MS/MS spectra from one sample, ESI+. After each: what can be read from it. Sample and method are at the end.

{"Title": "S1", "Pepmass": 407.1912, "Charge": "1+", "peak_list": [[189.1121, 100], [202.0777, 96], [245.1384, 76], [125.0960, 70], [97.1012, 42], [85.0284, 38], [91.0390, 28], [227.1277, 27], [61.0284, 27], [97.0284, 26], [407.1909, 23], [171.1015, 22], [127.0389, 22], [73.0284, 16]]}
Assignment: Tentatively the lipid MGMG 9:1;O2 (C18H32O11, [M+H-H2O]+). Elutes at 4.0 min.
Peak formulas, by exact mass: 61.0284 C2H5O2+; 73.0284 C3H5O2+; 85.0284 C4H5O2+; 91.0390 C3H7O3+; 97.0284 C5H5O2+; 97.1012 C7H13+; 127.0389 C6H7O3+; 171.1015 C9H15O3+; 189.1121 C9H17O4+; 227.1277 C12H19O4+; 245.1384 C12H21O5+; 407.1909 C18H31O10+ precursor

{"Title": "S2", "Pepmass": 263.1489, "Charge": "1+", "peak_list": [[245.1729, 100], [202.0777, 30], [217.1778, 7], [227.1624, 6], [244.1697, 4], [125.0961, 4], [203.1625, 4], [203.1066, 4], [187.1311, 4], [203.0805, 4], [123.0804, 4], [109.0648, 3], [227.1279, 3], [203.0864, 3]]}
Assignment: Best ion formula, uncertain: C12H23O6+. Another ion of the same compound would help confirm this. Some main peaks are unassigned, so the spectrum may be mixed. Elutes at 4.1 min.

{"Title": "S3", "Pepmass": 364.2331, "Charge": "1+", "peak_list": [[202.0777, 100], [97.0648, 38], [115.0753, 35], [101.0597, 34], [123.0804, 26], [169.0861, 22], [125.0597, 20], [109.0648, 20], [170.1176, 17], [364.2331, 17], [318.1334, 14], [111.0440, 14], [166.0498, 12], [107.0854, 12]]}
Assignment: Best ion formula, uncertain: C17H34NO7+. Elutes at 4.1 min.
Peak formulas, by exact mass: 97.0648 C6H9O+; 101.0597 C5H9O2+; 107.0854 C8H11+; 109.0648 C7H9O+; 111.0440 C6H7O2+; 115.0753 C6H11O2+; 125.0597 C7H9O2+; 166.0498 C8H8NO3+; 169.0861 C9H13O3+; 170.1176 C9H16NO2+; 364.2331 C17H34NO7+ precursor

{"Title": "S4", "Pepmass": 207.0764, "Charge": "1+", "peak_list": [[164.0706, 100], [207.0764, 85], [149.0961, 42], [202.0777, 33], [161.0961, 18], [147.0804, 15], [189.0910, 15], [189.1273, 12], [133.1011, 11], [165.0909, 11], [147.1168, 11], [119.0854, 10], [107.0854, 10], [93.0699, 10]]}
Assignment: Best ion formula, uncertain: C10H11N2O3+. May be an in-source fragment. Elutes at 4.1 min.

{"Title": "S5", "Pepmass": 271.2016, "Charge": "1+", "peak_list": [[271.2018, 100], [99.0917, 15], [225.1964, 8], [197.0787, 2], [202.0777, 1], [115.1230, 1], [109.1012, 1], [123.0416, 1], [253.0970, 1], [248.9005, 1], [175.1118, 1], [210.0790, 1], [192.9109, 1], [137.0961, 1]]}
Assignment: Likely formula C14H26N2O3 ([M+H]+, ion C14H27N2O3+). Elutes at 4.1 min.
Peak formulas, by exact mass: 99.0917 C5H11N2+; 109.1012 C8H13+; 115.1230 C6H15N2+; 175.1118 C12H15O+; 225.1964 C13H25N2O+; 271.2018 C14H27N2O3+ precursor

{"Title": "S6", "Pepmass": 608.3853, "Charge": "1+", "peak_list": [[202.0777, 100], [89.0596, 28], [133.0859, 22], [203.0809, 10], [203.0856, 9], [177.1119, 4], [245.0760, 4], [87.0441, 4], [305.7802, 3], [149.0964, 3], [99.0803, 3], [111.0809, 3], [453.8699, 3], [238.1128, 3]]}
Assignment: [M+NH4]+ of C26H54O14; a weak lead is HO-PEG13-OH, OCCOCCOCCOCCOCCOCCOCCOCCOCCOCCOCCOCCOCCO or something close to it. Elutes at 4.1 min.
Candidates for C26H54O14 [M+NH4]+, with the chance of each: 38% HO-PEG13-OH, OCCOCCOCCOCCOCCOCCOCCOCCOCCOCCOCCOCCOCCO; 62% not listed
Peak formulas, by exact mass: 89.0596 C4H9O2+; 133.0859 C6H13O3+; 177.1119 C8H17O4+; 203.0856 C16H11+

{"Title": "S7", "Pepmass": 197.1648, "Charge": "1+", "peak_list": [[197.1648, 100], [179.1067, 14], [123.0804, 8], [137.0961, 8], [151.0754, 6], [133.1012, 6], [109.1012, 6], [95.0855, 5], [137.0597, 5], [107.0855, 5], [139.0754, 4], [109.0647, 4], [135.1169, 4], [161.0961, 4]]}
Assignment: Best ion formula, uncertain: C11H21N2O+. Elutes at 4.2 min.
Peak formulas, by exact mass: 95.0855 C7H11+; 107.0855 C8H11+; 109.0647 C7H9O+; 109.1012 C8H13+; 133.1012 C10H13+; 135.1169 C10H15+; 197.1648 C11H21N2O+ precursor

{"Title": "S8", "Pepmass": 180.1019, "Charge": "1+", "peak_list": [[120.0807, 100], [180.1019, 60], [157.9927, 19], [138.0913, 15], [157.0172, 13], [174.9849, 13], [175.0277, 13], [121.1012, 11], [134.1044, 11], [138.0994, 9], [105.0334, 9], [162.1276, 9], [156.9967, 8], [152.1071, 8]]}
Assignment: Precursor loses C2H2O to 138.0913, C2H4O2 to 120.0807. Ranked ion formulas (unconfirmed): C10H14NO2+ 0.74. If right, neutral C10H13NO2, [M+H]+. Assuming C10H14NO2+: peaks explained: 152.1071 C9H14NO+, 138.0913 C8H12NO+, 120.0807 C8H10N+, 105.0334 C7H5O+. Elutes at 4.2 min.

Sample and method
Source given for the study: environmental samples
Run details: method: laboratory 19; material: algae extract; extract: PPL solid-phase extraction
Study: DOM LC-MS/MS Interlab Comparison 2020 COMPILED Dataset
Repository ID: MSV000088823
